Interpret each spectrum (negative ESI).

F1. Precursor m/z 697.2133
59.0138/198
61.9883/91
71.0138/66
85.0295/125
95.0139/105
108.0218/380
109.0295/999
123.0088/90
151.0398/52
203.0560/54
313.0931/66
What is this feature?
By mass alone: 109.0295 C6H5O2-, 95.0139 C5H3O2-, 85.0295 C4H5O2-, 71.0138 C3H3O2-, 59.0138 C2H3O2-. CE 27.5.

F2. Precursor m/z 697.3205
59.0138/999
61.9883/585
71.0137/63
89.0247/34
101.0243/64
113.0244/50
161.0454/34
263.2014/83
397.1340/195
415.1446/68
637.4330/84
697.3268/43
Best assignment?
By mass alone: 101.0243 C4H5O3-, 71.0137 C3H3O2-, 59.0138 C2H3O2-. CE 27.5.

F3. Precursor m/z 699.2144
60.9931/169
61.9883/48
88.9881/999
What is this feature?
Best ion formula, uncertain: C31H39O18-. CE 27.5.
Peak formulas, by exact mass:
60.9931 CHO3-
88.9881 C2HO4-

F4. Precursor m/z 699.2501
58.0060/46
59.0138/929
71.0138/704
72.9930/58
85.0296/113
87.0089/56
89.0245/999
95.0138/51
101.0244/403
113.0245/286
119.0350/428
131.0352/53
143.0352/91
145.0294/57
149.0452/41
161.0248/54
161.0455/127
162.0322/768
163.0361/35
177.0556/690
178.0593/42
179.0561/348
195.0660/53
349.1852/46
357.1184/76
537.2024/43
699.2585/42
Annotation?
Ion C32H43O17-, likely [M-H]- of C32H44O17; structure open. CE 27.5.
Peak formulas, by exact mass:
59.0138 C2H3O2-
71.0138 C3H3O2-
72.9930 C2HO3-
85.0296 C4H5O2-
87.0089 C3H3O3-
89.0245 C3H5O3-
95.0138 C5H3O2-
101.0244 C4H5O3-
113.0245 C5H5O3-
119.0350 C4H7O4-
131.0352 C5H7O4-
143.0352 C6H7O4-
145.0294 C9H5O2-
149.0452 C5H9O5-
161.0248 C9H5O3-
161.0455 C6H9O5-
162.0322 C9H6O3-•
177.0556 C10H9O3-
179.0561 C6H11O6-
195.0660 C10H11O4-
699.2585 C32H43O17- (precursor)

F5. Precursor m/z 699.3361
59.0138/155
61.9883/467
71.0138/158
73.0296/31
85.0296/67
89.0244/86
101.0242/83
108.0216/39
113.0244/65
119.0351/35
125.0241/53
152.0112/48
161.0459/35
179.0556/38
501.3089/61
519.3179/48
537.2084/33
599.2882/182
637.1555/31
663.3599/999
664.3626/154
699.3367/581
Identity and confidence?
Mass differences fit HCl to 663.3599. By mass alone: 113.0244 C5H5O3-, 101.0242 C4H5O3-, 89.0244 C3H5O3-, 85.0296 C4H5O2-, 71.0138 C3H3O2-, 59.0138 C2H3O2-. CE 27.5.

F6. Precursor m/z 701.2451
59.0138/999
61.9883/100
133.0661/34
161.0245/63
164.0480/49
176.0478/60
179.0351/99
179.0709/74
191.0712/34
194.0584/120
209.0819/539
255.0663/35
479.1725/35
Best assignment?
Best ion formula, uncertain: C35H41O15-. CE 27.5.
Peak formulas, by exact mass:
59.0138 C2H3O2-
161.0245 C9H5O3-
179.0351 C9H7O4-
179.0709 C10H11O3-
194.0584 C10H10O4-•
209.0819 C11H13O4-

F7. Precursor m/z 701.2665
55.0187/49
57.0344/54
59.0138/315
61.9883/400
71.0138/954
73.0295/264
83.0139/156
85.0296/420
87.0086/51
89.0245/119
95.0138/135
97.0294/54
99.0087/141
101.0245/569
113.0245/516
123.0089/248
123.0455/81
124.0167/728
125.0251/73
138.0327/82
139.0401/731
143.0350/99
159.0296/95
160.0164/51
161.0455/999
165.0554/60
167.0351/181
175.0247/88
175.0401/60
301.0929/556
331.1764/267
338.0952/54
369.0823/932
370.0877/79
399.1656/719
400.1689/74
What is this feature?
Best ion formula, uncertain: C32H45O17-. CE 27.5.
Peak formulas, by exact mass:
55.0187 C3H3O-
57.0344 C3H5O-
59.0138 C2H3O2-
71.0138 C3H3O2-
73.0295 C3H5O2-
83.0139 C4H3O2-
85.0296 C4H5O2-
87.0086 C3H3O3-
89.0245 C3H5O3-
95.0138 C5H3O2-
97.0294 C5H5O2-
99.0087 C4H3O3-
101.0245 C4H5O3-
113.0245 C5H5O3-
123.0455 C7H7O2-
124.0167 C6H4O3-•
125.0251 C6H5O3-
139.0401 C7H7O3-
143.0350 C6H7O4-
159.0296 C6H7O5-
161.0455 C6H9O5-
165.0554 C9H9O3-
167.0351 C8H7O4-
175.0247 C6H7O6-
175.0401 C10H7O3-
301.0929 C13H17O8-
331.1764 C16H27O7-

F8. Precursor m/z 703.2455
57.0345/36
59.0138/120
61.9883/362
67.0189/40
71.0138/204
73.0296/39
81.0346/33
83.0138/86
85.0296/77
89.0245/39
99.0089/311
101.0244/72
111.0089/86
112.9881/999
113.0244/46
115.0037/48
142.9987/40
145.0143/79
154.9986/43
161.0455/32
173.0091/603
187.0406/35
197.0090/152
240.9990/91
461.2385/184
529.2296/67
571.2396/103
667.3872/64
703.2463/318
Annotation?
Best ion formula, uncertain: C31H43O18-. CE 27.5.
Peak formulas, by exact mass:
59.0138 C2H3O2-
67.0189 C4H3O-
71.0138 C3H3O2-
83.0138 C4H3O2-
85.0296 C4H5O2-
99.0089 C4H3O3-
101.0244 C4H5O3-
111.0089 C5H3O3-
112.9881 C4HO4-
113.0244 C5H5O3-
115.0037 C4H3O4-
142.9987 C5H3O5-
145.0143 C5H5O5-
173.0091 C6H5O6-
197.0090 C8H5O6-
240.9990 C9H5O8-
529.2296 C25H37O12-
571.2396 C27H39O13-
703.2463 C31H43O18- (precursor)

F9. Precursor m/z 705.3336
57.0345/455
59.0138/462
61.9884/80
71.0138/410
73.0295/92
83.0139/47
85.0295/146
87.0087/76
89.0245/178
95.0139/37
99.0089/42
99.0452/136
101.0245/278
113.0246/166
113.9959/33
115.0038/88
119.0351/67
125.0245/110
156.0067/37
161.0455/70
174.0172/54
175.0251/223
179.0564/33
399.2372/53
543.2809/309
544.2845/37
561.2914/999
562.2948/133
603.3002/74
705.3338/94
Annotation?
Mass differences fit C6H10O5 to 543.2809. By mass alone: 125.0245 C6H5O3-, 119.0351 C4H7O4-, 115.0038 C4H3O4-, 113.0246 C5H5O3-, 101.0245 C4H5O3-, 99.0452 C5H7O2-, 89.0245 C3H5O3-, 87.0087 C3H3O3-, 85.0295 C4H5O2-, 73.0295 C3H5O2-, 71.0138 C3H3O2-, 59.0138 C2H3O2-, 57.0345 C3H5O-. Often a marker: 113.0246 (hexuronic acid or hexose fragment), 89.0245 (lactate); isomers are possible. CE 27.5.

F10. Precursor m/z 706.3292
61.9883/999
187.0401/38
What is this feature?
Formula candidates: C45H44N3O5- (score 0.25, explains 92%). CE 27.5.

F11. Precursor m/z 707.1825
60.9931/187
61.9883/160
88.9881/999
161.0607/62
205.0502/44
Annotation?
Best ion formula, uncertain: C32H35O18-. CE 27.5.
Peak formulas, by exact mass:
60.9931 CHO3-
88.9881 C2HO4-
161.0607 C10H9O2-

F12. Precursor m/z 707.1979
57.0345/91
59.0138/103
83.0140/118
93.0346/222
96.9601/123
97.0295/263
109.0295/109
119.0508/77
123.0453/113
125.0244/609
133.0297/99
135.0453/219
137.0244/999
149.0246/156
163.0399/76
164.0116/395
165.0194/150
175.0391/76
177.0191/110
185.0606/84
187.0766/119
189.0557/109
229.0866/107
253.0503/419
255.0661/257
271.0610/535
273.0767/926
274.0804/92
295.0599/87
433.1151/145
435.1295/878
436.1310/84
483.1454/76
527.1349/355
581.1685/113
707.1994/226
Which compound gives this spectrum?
Best ion formula, uncertain: C36H35O15-. CE 27.5.
Peak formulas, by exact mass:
57.0345 C3H5O-
59.0138 C2H3O2-
83.0140 C4H3O2-
93.0346 C6H5O-
97.0295 C5H5O2-
109.0295 C6H5O2-
119.0508 C8H7O-
123.0453 C7H7O2-
125.0244 C6H5O3-
133.0297 C8H5O2-
135.0453 C8H7O2-
137.0244 C7H5O3-
149.0246 C8H5O3-
163.0399 C9H7O3-
165.0194 C8H5O4-
177.0191 C9H5O4-
185.0606 C12H9O2-
187.0766 C12H11O2-
189.0557 C11H9O3-
255.0661 C15H11O4-
271.0610 C15H11O5-
273.0767 C15H13O5-
433.1151 C21H21O10-
435.1295 C21H23O10-
483.1454 C29H23O7-
527.1349 C30H23O9-
581.1685 C30H29O12-
707.1994 C36H35O15- (precursor)

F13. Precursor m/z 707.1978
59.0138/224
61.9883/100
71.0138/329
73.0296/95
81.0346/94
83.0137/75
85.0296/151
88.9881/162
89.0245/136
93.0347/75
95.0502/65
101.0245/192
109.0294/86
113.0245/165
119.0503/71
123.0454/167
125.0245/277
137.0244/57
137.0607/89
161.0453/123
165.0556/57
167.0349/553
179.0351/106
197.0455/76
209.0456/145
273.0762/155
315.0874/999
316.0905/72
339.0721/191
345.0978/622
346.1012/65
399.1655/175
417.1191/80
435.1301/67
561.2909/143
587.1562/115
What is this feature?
By mass alone: 137.0244 C7H5O3-, 125.0245 C6H5O3-, 123.0454 C7H7O2-, 113.0245 C5H5O3-, 109.0294 C6H5O2-, 101.0245 C4H5O3-, 95.0502 C6H7O-, 93.0347 C6H5O-, 89.0245 C3H5O3-, 85.0296 C4H5O2-, 83.0137 C4H3O2-, 81.0346 C5H5O-, 73.0296 C3H5O2-, 71.0138 C3H3O2-, 59.0138 C2H3O2-. Often a marker: 113.0245 (hexuronic acid or hexose fragment); isomers are possible. CE 27.5.

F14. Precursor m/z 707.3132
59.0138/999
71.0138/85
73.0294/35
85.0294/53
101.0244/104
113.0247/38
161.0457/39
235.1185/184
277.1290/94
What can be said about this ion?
Best ion formula, uncertain: C32H51O17-. CE 27.5.
Peak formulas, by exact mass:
59.0138 C2H3O2-
71.0138 C3H3O2-
85.0294 C4H5O2-
101.0244 C4H5O3-
235.1185 C10H19O6-

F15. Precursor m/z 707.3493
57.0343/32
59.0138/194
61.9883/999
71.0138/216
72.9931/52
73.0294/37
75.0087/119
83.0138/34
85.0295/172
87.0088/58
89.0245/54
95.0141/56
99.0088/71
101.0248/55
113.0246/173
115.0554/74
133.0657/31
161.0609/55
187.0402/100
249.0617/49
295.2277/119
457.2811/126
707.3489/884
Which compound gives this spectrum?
By mass alone: 115.0554 C9H7-, 113.0246 C5H5O3-, 101.0248 C4H5O3-, 99.0088 C4H3O3-, 95.0141 C5H3O2-, 89.0245 C3H5O3-, 87.0088 C3H3O3-, 85.0295 C4H5O2-, 75.0087 C2H3O3-, 72.9931 C2HO3-, 71.0138 C3H3O2-, 59.0138 C2H3O2-. Often a marker: 113.0246 (hexuronic acid or hexose fragment); isomers are possible. CE 27.5.

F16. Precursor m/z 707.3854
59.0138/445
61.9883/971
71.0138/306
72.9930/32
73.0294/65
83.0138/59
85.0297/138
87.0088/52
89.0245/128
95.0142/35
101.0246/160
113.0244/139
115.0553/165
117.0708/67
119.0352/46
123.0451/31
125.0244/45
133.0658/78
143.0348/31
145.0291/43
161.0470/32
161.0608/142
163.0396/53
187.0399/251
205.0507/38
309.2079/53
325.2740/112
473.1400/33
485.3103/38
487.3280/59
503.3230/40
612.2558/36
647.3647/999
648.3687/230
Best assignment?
Mass differences fit C2H4O2 to 647.3647. By mass alone: 133.0658 C9H9O-, 117.0708 C9H9-, 115.0553 C9H7-, 113.0244 C5H5O3-, 101.0246 C4H5O3-, 89.0245 C3H5O3-, 87.0088 C3H3O3-, 85.0297 C4H5O2-, 83.0138 C4H3O2-, 73.0294 C3H5O2-, 71.0138 C3H3O2-, 59.0138 C2H3O2-. CE 27.5.

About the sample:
Study organism: Arundina graminifolia
Acquired on: Q Exactive
Project: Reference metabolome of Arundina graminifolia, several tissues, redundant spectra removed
